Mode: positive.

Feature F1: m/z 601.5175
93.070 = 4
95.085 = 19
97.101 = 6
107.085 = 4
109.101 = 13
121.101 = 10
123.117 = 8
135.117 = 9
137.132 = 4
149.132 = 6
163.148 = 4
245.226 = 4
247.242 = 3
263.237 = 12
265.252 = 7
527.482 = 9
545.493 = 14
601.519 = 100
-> Ion formula probably C39H69O4+. Confidence 0.85. RT 1344 s.
Fragment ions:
93.070 C7H9+
95.085 C7H11+
97.101 C7H13+
107.085 C8H11+
109.101 C8H13+
121.101 C9H13+
123.117 C9H15+
135.117 C10H15+
137.132 C10H17+
149.132 C11H17+
163.148 C12H19+
245.226 C18H29+
247.242 C18H31+
263.237 C18H31O+
265.252 C18H33O+
527.482 C36H63O2+ (C3H6O2 lost)
545.493 C36H65O3+ (C3H4O lost)
601.519 C39H69O4+ (precursor)

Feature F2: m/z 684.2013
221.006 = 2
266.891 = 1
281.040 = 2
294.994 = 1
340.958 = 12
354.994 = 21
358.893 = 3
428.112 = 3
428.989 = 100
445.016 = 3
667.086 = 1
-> Reads as siloxane background ion. This scan alone may not settle the call. Confidence 0.93. RT 1298 s.

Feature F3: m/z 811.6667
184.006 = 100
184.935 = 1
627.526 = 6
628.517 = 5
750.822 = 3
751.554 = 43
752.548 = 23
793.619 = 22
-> Ion formula probably C47H92N2O6P+. This scan alone may not settle the call. RT 1353 s.

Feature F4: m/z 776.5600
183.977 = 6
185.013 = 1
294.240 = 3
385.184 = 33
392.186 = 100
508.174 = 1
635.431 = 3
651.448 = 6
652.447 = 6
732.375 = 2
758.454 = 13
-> Composition C45H79NO7P+; not identified further. Likely class: Glycerophospholipids. This scan alone may not settle the call. Confidence 0.97. RT 1284 s.
Fragment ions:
392.186 C24H26NO4+

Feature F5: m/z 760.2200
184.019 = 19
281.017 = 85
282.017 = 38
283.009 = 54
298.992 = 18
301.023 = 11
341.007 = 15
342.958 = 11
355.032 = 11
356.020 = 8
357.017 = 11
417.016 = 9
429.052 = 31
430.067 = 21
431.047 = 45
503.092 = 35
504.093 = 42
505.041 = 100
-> Reads as siloxane background ion. This scan alone may not settle the call. Confidence 0.93. RT 1356 s.

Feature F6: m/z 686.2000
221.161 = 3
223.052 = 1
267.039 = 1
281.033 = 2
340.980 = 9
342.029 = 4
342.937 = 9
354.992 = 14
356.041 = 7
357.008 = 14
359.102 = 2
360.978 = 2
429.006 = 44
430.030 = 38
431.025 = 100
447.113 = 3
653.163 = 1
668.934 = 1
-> Reads as siloxane background ion. This scan alone may not settle the call. Confidence 0.93. RT 1292 s.

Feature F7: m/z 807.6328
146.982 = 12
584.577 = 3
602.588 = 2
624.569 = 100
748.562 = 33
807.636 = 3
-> Tentatively the lipid SM 40:2;O2 (C45H89N2O6P, [M+Na]+). Confidence 0.51. RT 1341 s.
Fragment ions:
146.982 C2H5NaO4P+
748.562 C42H80NNaO6P+ (C3H9N lost)
807.636 C45H89N2NaO6P+ (precursor)

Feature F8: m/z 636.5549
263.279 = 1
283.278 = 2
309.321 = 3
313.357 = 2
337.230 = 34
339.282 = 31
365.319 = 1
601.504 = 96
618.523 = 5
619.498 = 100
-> Ion formula probably C39H74NO5+. This scan alone may not settle the call. Some main peaks are unassigned, so the spectrum may be mixed. RT 1354 s.

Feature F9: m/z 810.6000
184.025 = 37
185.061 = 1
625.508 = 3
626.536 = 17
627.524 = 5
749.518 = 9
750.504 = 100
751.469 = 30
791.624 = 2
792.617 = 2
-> Ion formula probably C46H85NO8P+. This scan alone may not settle the call. Some main peaks are unassigned, so the spectrum may be mixed. RT 1264 s.

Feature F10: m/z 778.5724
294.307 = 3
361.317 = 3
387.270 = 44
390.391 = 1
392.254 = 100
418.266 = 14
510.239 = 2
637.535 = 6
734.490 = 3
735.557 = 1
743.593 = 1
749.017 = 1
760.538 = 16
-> Ion formula probably C45H81NO7P+. Likely class: Glycerophospholipids. This scan alone may not settle the call. Confidence 0.87. RT 1318 s.
Fragment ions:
387.270 C28H35O+
392.254 C19H39NO5P+
760.538 C45H77O7P+•

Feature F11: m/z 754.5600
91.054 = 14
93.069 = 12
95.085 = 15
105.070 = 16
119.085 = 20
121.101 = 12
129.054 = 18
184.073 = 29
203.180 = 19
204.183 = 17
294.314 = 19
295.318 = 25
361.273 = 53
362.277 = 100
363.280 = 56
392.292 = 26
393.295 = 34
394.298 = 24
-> Small ions: 129.054 C6H9O3+, 121.101 C9H13+, 119.085 C9H11+, 105.070 C8H9+, 95.085 C7H11+, 93.069 C7H9+, 91.054 C7H7+. RT 1316 s.

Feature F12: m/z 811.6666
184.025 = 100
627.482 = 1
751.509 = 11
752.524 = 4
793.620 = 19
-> Ion formula probably C47H92N2O6P+. RT 1343 s.

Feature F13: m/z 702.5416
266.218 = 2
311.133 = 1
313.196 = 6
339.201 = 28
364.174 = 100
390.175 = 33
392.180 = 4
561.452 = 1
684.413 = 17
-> Ion formula probably C39H77NO7P+. This scan alone may not settle the call. RT 1303 s.

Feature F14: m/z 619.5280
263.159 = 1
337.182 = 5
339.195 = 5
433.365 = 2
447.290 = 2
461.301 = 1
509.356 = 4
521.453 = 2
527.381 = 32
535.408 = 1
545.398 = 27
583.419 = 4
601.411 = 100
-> Composition C39H71O5+; not identified further. This scan alone may not settle the call. Some main peaks are unassigned, so the spectrum may be mixed. RT 1347 s.

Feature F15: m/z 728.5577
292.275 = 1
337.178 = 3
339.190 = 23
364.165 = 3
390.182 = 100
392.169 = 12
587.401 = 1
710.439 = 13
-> Composition C41H79NO7P+; not identified further. This scan alone may not settle the call. RT 1312 s.

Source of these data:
Source: Homo sapiens
Mass spectrometer: LTQ Velos ETD
Run details: method: LC-MS/MS lipidomics, positive mode; material: blood plasma; clinical group: undiagnosed disease network participant (proband or relative)
Dataset: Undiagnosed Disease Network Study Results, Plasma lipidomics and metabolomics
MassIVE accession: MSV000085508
